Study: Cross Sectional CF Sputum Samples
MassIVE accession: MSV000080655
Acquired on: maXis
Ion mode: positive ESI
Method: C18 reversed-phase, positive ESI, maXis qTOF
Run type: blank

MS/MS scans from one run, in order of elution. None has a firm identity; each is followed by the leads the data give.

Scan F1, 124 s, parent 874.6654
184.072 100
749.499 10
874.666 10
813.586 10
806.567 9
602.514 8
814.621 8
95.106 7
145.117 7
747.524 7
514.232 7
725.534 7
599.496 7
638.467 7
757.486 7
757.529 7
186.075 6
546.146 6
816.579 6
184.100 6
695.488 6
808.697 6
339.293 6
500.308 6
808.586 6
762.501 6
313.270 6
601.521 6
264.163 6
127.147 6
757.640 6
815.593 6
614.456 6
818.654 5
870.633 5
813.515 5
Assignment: Likely the lipid PC O-44:7 (C52H92NO7P, [M+H]+).
Assigned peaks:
- m/z 874.666 C52H93NO7P+ (precursor)
- m/z 815.593 C49H84O7P+ loss of C3H9N
- m/z 614.456 C34H65NO6P+
- m/z 602.514 C38H68NO4+
- m/z 601.521 C39H69O4+

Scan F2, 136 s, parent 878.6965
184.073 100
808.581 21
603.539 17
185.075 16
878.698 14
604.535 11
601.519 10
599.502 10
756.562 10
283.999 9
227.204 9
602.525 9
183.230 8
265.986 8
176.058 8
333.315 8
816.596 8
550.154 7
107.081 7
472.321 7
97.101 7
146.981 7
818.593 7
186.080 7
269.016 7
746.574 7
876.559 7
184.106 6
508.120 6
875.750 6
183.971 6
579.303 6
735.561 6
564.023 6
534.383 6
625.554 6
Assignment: Ion C52H97NO7P+, likely [M+H]+ of C52H96NO7P; structure open.
Assigned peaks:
- m/z 878.698 C52H97NO7P+ (precursor)
- m/z 625.554 C42H73O3+
- m/z 602.525 C35H73NO4P+
- m/z 601.519 C39H69O4+
- m/z 599.502 C39H67O4+
- m/z 333.315 C23H41O+
- m/z 97.101 C7H13+

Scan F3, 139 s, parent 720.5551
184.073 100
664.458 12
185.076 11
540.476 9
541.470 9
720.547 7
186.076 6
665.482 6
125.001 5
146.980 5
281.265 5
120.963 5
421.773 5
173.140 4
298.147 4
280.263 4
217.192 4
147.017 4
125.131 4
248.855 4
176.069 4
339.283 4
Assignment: Likely the lipid PC 31:0 (C39H78NO8P, [M+H]+).
Assigned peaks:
- m/z 720.547 C39H79NO8P+ (precursor)
- m/z 540.476 C36H62NO2+ loss of C3H17O6P
- m/z 280.263 C18H34NO+
- m/z 125.001 C2H6O4P+

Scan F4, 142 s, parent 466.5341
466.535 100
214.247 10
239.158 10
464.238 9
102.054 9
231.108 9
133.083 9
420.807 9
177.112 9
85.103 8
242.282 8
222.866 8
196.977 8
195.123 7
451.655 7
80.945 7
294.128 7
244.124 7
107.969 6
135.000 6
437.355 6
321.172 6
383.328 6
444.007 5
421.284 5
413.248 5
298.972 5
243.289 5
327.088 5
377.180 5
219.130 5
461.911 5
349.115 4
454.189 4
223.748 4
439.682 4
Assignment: Best ion formula, uncertain: C32H68N+.

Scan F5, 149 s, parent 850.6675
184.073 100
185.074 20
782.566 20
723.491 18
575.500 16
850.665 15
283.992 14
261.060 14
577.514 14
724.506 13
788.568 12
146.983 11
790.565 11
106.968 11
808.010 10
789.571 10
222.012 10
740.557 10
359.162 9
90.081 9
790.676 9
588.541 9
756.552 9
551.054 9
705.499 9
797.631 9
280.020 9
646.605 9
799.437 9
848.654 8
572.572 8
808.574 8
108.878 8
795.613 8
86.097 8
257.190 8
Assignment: Likely the lipid PC O-42:5 (C50H92NO7P, [M+H]+).

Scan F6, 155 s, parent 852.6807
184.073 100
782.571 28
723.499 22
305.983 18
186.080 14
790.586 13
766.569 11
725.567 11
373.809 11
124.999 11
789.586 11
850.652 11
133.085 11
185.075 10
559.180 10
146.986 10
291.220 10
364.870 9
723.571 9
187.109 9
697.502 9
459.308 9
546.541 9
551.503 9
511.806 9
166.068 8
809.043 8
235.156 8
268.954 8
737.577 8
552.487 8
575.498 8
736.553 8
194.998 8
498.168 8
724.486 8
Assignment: Best ion formula, uncertain: C50H95NO7P+.
Assigned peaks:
- m/z 766.569 C44H81NO7P+ loss of C6H14
- m/z 725.567 C42H80NO6P+•
- m/z 723.571 C43H80O6P+ loss of C7H15NO
- m/z 551.503 C35H67O4+
- m/z 124.999 C2H6O4P+

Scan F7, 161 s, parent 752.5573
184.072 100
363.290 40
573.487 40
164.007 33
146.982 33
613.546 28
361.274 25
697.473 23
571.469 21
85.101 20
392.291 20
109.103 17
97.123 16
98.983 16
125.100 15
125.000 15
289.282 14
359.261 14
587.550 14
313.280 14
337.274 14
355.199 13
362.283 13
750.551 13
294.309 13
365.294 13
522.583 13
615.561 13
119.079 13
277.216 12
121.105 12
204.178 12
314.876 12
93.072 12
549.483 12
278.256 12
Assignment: Best ion formula, uncertain: C43H79NO7P+.
Assigned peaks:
- m/z 573.487 C37H65O4+ loss of C6H14NO3P
- m/z 571.469 C37H63O4+ loss of C6H16NO3P
- m/z 392.291 C20H43NO4P+
- m/z 363.290 C23H39O3+
- m/z 361.274 C23H37O3+
- m/z 337.274 C21H37O3+
- m/z 277.216 C18H29O2+
- m/z 125.000 C2H6O4P+
- m/z 98.983 H4O4P+
- m/z 85.101 C6H13+

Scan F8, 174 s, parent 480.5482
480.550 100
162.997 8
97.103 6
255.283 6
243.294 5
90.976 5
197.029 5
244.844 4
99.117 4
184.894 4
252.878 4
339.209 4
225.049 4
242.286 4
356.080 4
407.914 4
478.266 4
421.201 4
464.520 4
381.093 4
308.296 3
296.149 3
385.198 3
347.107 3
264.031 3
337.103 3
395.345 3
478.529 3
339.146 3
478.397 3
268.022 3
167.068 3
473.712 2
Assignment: Best ion formula, uncertain: C33H70N+. This scan alone may not settle the call.
